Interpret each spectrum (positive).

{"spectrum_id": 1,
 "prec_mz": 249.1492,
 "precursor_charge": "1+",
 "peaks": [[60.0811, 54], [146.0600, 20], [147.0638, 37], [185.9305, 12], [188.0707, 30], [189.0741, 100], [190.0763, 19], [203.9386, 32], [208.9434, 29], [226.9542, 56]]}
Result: Fragments with one fitting formula: 60.0811 C3H10N+. No confident formula. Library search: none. Observed at 1.3 min.

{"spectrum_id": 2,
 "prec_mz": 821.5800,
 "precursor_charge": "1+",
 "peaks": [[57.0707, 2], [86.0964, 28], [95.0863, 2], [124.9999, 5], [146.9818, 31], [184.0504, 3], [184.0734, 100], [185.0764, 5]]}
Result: A weak lead: PC 38:7, C46H78NO8P, [M+NH4]+. Another ion of the same compound would help confirm this. Estimated probability 0.55. Observed at 7.6 min.
Assigned peaks: 184.0734 = C5H15NO4P+; 124.9999 = C2H6O4P+; 86.0964 = C5H12N+

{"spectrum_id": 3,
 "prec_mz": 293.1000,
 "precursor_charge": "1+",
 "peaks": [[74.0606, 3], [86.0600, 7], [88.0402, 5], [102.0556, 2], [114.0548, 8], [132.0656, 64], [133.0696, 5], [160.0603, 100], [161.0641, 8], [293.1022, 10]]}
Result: Tentative composition C10H17N2O8+. This scan alone may not settle the call. Estimated probability 0.51. Observed at 3.0 min.
Candidates for C10H16N2O8 [M+H]+, with the chance of each: EDTA, O=C(O)CN(CCN(CC(=O)O)CC(=O)O)CC(=O)O 43%; other 57%
Assigned peaks: 160.0603 = C6H10NO4+; 132.0656 = C5H10NO3+; 114.0548 = C5H8NO2+; 88.0402 = C3H6NO2+; 86.0600 = C4H8NO+

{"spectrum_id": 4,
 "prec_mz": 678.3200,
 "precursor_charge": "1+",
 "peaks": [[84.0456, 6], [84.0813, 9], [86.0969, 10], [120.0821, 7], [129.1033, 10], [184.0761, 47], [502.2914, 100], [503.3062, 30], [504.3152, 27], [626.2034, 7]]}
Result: Neutral losses: C6H8O6 to 502.2914. Fragments with one fitting formula: 129.1033 C6H13N2O+, 86.0969 C5H12N+, 84.0813 C5H10N+, 84.0456 C4H6NO+. No confident formula. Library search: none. Observed at 4.4 min.

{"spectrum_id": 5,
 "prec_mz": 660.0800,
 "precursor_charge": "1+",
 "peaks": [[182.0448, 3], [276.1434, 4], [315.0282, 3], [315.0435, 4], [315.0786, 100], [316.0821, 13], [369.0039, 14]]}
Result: Candidate ion formulas, none certain: C26H23NNaO18+ (100% of fragment height). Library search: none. Observed at 0.4 min.

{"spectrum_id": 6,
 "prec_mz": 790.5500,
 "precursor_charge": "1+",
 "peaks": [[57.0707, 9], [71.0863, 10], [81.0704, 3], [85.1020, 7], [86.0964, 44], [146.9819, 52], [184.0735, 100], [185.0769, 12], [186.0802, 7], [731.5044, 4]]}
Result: Tentative composition C42H79NO10P+. What was isolated is the M+2 isotope of that ion. Estimated probability 0.56. Observed at 7.0 min.

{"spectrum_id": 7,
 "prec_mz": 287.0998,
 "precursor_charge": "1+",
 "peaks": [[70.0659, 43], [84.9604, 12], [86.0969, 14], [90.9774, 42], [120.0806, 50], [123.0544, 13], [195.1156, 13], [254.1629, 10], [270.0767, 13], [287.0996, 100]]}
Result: Tentative composition C13H16N2NaO4+. Observed at 1.6 min.

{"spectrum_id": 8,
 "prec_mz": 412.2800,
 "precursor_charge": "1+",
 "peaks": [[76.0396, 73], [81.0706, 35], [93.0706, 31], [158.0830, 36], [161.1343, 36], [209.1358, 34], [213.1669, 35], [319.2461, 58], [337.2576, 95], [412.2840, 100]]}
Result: Fragments with one fitting formula: 93.0706 C7H9+, 81.0706 C6H9+, 76.0396 C2H6NO2+. Candidate ion formulas, none certain: C21H38N3O5+ (73% of fragment height). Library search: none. Observed at 3.8 min.

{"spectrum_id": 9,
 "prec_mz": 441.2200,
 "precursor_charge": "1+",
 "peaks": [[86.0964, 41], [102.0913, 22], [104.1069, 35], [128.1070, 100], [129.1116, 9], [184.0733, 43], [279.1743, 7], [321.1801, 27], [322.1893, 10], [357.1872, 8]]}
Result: Fragments with one fitting formula: 104.1069 C5H14NO+, 86.0964 C5H12N+. No confident formula. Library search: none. Observed at 2.6 min.

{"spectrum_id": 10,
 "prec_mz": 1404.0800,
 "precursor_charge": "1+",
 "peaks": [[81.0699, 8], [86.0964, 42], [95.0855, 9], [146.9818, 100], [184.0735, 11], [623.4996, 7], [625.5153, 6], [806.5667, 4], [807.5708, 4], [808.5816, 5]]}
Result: Fragments with one fitting formula: 95.0855 C7H11+, 86.0964 C5H12N+, 81.0699 C6H9+. No confident formula. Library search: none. Observed at 5.9 min.

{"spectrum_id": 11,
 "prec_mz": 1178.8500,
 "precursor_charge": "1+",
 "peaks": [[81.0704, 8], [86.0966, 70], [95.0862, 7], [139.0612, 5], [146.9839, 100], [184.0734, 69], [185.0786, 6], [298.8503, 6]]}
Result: Fragments with one fitting formula: 95.0862 C7H11+, 86.0966 C5H12N+, 81.0704 C6H9+. No confident formula. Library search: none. Observed at 6.2 min.

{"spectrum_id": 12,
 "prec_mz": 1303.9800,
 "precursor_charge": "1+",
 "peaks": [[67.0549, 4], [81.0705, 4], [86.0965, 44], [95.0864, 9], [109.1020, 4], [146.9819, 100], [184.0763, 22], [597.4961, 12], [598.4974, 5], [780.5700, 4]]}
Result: Fragments with one fitting formula: 95.0864 C7H11+, 86.0965 C5H12N+. No confident formula. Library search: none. Observed at 5.9 min.

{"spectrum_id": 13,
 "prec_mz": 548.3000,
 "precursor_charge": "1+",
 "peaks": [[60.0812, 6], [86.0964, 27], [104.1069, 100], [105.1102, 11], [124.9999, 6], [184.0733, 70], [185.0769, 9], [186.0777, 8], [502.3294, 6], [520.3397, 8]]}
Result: Fragments with one fitting formula: 104.1069 C5H14NO+, 86.0964 C5H12N+, 60.0812 C3H10N+. No confident formula. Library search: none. Observed at 5.0 min.

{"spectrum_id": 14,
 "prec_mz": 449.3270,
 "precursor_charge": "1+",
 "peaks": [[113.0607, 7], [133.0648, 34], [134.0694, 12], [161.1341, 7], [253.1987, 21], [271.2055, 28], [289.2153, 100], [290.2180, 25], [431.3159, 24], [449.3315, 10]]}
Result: Neutral losses: H2O to 431.3159. Fragments with one fitting formula: 113.0607 C6H9O2+. No confident formula. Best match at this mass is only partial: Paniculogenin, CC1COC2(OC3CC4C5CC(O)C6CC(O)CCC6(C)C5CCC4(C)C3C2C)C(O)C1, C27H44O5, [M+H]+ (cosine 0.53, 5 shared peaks). Observed at 4.5 min.

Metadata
Source: Homo sapiens
MS platform: Q Exactive
Preparation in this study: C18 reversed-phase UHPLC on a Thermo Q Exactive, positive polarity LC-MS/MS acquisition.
Material: blood plasma
Method: C18 RP-UHPLC, positive mode, Q Exactive
Data set: ONR HumanStudy
Keywords: Sleep
Repository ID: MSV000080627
